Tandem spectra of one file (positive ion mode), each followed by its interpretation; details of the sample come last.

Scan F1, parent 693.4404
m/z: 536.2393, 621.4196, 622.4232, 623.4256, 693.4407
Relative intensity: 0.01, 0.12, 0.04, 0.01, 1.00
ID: Likely formula C33H66O13 ([M+Na]+, ion C33H66NaO13+). This ion alone may not settle the call. (p = 0.74). RT 6.0 min.

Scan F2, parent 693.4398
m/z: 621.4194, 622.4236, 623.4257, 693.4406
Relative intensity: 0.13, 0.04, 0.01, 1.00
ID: Likely formula C33H66O13 ([M+Na]+, ion C33H66NaO13+). This ion alone may not settle the call. (p = 0.81). RT 6.0 min.

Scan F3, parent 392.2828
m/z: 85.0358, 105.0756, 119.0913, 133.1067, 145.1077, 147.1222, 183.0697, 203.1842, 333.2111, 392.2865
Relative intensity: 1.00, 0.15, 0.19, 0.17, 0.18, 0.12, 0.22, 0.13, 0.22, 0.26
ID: Ion formula probably C23H38NO4+. A better scan would help confirm this. RT 6.0 min.

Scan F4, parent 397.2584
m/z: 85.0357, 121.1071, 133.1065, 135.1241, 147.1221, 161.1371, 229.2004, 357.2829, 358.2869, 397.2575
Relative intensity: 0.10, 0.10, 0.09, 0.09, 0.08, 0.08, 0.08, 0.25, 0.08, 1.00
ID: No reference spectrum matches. Formula: undetermined. RT 6.2 min.

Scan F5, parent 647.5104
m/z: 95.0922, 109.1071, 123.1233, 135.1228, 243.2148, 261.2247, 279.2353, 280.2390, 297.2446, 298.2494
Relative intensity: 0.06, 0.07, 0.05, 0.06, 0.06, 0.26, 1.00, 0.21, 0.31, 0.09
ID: Ion formula probably C36H71O9+. (p = 0.57). RT 6.2 min.
Assigned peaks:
  297.2446 C18H33O3+
  279.2353 C18H31O2+
  261.2247 C18H29O+

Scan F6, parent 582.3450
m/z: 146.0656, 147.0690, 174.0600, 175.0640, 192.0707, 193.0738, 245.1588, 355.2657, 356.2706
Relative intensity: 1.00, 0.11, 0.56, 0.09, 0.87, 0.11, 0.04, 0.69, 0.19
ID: Composition C34H48NO7+; not identified further. A better scan would help confirm this. RT 6.3 min.

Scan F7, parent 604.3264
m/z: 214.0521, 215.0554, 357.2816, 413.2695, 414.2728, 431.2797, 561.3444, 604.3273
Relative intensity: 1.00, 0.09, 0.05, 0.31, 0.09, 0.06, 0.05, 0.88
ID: Ion formula probably C34H47NNaO7+. (p = 0.64). RT 6.3 min.
Ranked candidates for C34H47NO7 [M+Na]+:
  CC(CCC(=O)O)C1CCC2C3C(O)CC4CC(OC(=O)CC5C(=O)Nc6ccccc65)CCC4(C)C3CC(O)C12C (in silico) (0.23)
  none of these (0.77)
Assigned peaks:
  604.3273 C34H47NNaO7+ (precursor)
  214.0521 C12H8NO3+

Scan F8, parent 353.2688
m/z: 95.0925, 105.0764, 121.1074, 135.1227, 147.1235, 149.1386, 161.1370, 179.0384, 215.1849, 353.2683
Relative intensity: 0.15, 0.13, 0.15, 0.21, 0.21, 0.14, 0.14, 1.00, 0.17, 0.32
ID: Ion formula probably C21H37O4+. A better scan would help confirm this. Some main peaks are unassigned, so the spectrum may be mixed. RT 6.4 min.

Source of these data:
Organism or sample type: Mus musculus
Acquired on: impact
Infection phase: post
Latitude and longitude as deposited: 32.84 N, 117.26 W
Method: LC-MS C18 positive ESI, maXis Impact
Extract: 50% methanol
Material: feces
Treatment: Trypanosoma cruzi infection (CL+Luc)
Time: day 3 post-infection
Health: Chagas disease (infected)
